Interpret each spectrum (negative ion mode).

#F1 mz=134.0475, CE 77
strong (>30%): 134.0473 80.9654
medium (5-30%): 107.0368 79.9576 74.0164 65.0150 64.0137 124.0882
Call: Composition C5H4N5-; not identified further. The spectrum may be mixed. Retention 2.0 min.

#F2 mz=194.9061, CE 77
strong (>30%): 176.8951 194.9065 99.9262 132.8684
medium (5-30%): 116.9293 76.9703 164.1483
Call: Reads as inorganic or metal-containing ion. Retention 2.1 min.

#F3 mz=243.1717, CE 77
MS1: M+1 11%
strong (>30%): 243.1719 [C12H23N2O3- precursor] 199.1819 [C11H23N2O-] 130.0876 [C6H12NO2-]
medium (5-30%): 129.1039 [C6H13N2O-] 82.0665 [C5H8N-]
Call: C12H23N2O3-; most likely C12H24N2O3 as [M-H]-. No structure assigned. Retention 2.0 min.
Ranked candidates for C12H24N2O3 [M-H]-: Leucylleucine, CC(C)CC(N)C(=O)NC(CC(C)C)C(=O)O 0.30; H-Leu-Ile-OH, CCC(C)C(NC(=O)C(N)CC(C)C)C(=O)O 0.13; H-Ile-Leu-OH, CCC(C)C(N)C(=O)NC(CC(C)C)C(=O)O 0.05; Isoleucylisoleucine, CCC(C)C(N)C(=O)NC(C(=O)O)C(C)CC 0.04; other 0.48

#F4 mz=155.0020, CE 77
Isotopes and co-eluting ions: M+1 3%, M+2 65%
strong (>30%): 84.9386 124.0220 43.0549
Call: Ion formula probably C3H7O5S-. A better scan would help confirm this. Retention 2.1 min.

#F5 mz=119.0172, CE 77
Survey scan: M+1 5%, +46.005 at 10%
strong (>30%): 119.0171 [C4H7O2S- precursor] 76.9702 [CHO2S-]
medium (5-30%): 60.9753 [CHOS-] 59.9676 101.0068 [C4H5OS-] 115.9315 42.0449 57.9712 52.9038
Call: Ion formula probably C4H7O2S-. Retention 2.1 min.

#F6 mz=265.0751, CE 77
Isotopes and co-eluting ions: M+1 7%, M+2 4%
strong (>30%): 59.0139 [C2H3O2-]
medium (5-30%): 96.9603 [HO4S-] 205.0620 246.1173
Call: Ion formula probably C10H17O6S-. Retention 2.0 min.

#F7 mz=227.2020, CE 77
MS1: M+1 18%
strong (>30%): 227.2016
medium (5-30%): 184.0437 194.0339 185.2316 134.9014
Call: Composition C14H27O2-; not identified further. Retention 2.0 min.

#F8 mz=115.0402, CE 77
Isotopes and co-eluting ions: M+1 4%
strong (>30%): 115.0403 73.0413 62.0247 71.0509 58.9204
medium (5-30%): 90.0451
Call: Composition C5H7O3-; not identified further. May be an in-source fragment. Retention 2.1 min.

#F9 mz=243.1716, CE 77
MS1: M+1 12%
strong (>30%): 243.1717 [C12H23N2O3- precursor] 130.0874 [C6H12NO2-] 199.1823 [C11H23N2O-]
medium (5-30%): 182.1564 [C11H20NO-] 82.0662 [C5H8N-] 53.0244 55.0329
Call: C12H23N2O3-; most likely C12H24N2O3 as [M-H]-. No structure assigned. Retention 2.1 min.
Ranked candidates for C12H24N2O3 [M-H]-: Leucylleucine, CC(C)CC(N)C(=O)NC(CC(C)C)C(=O)O 0.30; H-Leu-Ile-OH, CCC(C)C(NC(=O)C(N)CC(C)C)C(=O)O 0.13; H-Ile-Leu-OH, CCC(C)C(N)C(=O)NC(CC(C)C)C(=O)O 0.05; Isoleucylisoleucine, CCC(C)C(N)C(=O)NC(C(=O)O)C(C)CC 0.04; other 0.48

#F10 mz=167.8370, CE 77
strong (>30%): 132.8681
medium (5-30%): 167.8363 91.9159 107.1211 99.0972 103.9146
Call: Reads as inorganic or metal-containing ion. Retention 2.0 min.

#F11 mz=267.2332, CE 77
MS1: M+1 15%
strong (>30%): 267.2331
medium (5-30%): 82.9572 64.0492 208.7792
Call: Ion formula probably C17H31O2-. Retention 2.1 min.

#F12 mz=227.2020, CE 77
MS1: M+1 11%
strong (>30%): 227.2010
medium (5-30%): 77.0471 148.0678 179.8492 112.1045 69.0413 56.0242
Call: Ion formula probably C14H27O2-. Retention 2.1 min.

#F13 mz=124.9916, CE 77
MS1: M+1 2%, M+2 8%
strong (>30%): 96.9603 [HO4S- hydrogen sulfate] 124.9918 [C2H5O4S- precursor]
medium (5-30%): 79.9575 41.9988
weak (<5%): 43.0630
Call: [M-H]- of C2H6O4S, probably Ethyl sulfate, CCOS(=O)(=O)O. Retention 2.1 min.
Ranked candidates for C2H6O4S [M-H]-: Ethyl sulfate, CCOS(=O)(=O)O 0.80; other 0.20

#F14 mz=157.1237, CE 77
strong (>30%): 59.0140 [C2H3O2-] 157.1242 [C9H17O2- precursor]
medium (5-30%): 51.9127 44.0558 91.9521 44.0582
Call: C9H17O2-; most likely C9H18O2 as [M-H]-. No structure assigned. The spectrum may be mixed. Retention 2.1 min.
Ranked candidates for C9H18O2 [M-H]-: Heptyl acetate, CCCCCCCOC(C)=O 0.28; other 0.72

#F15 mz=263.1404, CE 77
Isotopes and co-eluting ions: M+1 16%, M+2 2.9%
strong (>30%): 263.1410 [C14H19N2O3- precursor] 116.0723 [C5H10NO2-] 91.0557 [C7H7-] 61.0284 115.0880 [C5H11N2O-] 166.2088
Call: Ion formula probably C14H19N2O3-. Retention 2.1 min.
Ranked candidates for C14H20N2O3 [M-H]-: Phenylalanylvaline, CC(C)C(NC(=O)C(N)Cc1ccccc1)C(=O)O 0.40; 2-[(3-amino-2-phenylpropanoyl)amino]-3-methylbutanoic acid, CC(C)C(NC(=O)C(CN)c1ccccc1)C(=O)O 0.05; Valylphenylalanine, CC(C)C(N)C(=O)NC(Cc1ccccc1)C(=O)O 0.04; other 0.51

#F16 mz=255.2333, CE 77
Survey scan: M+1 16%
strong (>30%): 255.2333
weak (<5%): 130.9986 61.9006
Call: Composition C16H31O2-; not identified further. A better scan would help confirm this. Retention 2.0 min.

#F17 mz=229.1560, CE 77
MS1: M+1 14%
strong (>30%): 229.1557 [C11H21N2O3- precursor] 185.1669 [C10H21N2O-] 116.0723 [C5H10NO2-]
medium (5-30%): 51.0403 103.0003
Call: C11H21N2O3-; most likely C11H22N2O3 as [M-H]-. No structure assigned. Retention 2.1 min.
Ranked candidates for C11H22N2O3 [M-H]-: Leucylvaline, CC(C)CC(N)C(=O)NC(C(=O)O)C(C)C 0.30; H-Ile-Val-OH, CCC(C)C(N)C(=O)NC(C(=O)O)C(C)C 0.08; Valylleucine, CC(C)CC(NC(=O)C(N)C(C)C)C(=O)O 0.05; other 0.57

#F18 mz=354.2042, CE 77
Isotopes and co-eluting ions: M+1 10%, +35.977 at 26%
strong (>30%): 130.0877 [C6H12NO2-] 223.1090 [C11H15N2O3-]
medium (5-30%): 354.2044 [C17H28N3O5- precursor] 104.9636 94.1130 53.0845
Call: Composition C17H28N3O5-; not identified further. A better scan would help confirm this. Retention 2.0 min.

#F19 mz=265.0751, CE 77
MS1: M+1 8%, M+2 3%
strong (>30%): 59.0139 [C2H3O2-]
medium (5-30%): 96.9603 [HO4S-] 79.9572 80.9004 94.8638
Call: C10H17O6S-; most likely C10H18O6S as [M-H]-. No structure assigned. A better scan would help confirm this. Retention 2.1 min.

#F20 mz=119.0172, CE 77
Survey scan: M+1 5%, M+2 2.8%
strong (>30%): 119.0173 [C4H7O2S- precursor] 76.9702 [CHO2S-]
medium (5-30%): 60.9754 [CHOS-] 59.9673 67.8876
Call: Ion formula probably C4H7O2S-. Retention 2.0 min.

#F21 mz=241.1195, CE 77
strong (>30%): 197.1304 [C10H17N2O2-]
medium (5-30%): 193.1463 70.9371
Call: C11H17N2O4-; most likely C11H18N2O4 as [M-H]-. No structure assigned. The spectrum may be mixed. Retention 2.1 min.
Ranked candidates for C11H18N2O4 [M-H]-: CC=C(NC(=O)C(NC=O)C(C)CC)C(=O)O (in silico) 0.10; Pyroglutamylleucine, CC(C)CC(NC(=O)C1CCC(=O)N1)C(=O)O 0.07; PyroglutamylIsoleucine, CCC(C)C(NC(=O)C1CCC(=O)N1)C(=O)O 0.03; other 0.80

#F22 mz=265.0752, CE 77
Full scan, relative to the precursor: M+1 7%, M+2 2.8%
strong (>30%): 59.0140 [C2H3O2-]
medium (5-30%): 96.9606 [HO4S-] 79.9580 213.2449
Call: C10H17O6S-; most likely C10H18O6S as [M-H]-. No structure assigned. A better scan would help confirm this. Retention 2.0 min.

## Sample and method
Source: Escherichia coli
Instrument: Thermo Orbitrap Exploris 240
Dose: 4x MIC
Time: 4 h
Strain: clinical isolate
Material: bacterial cell pellet
Title: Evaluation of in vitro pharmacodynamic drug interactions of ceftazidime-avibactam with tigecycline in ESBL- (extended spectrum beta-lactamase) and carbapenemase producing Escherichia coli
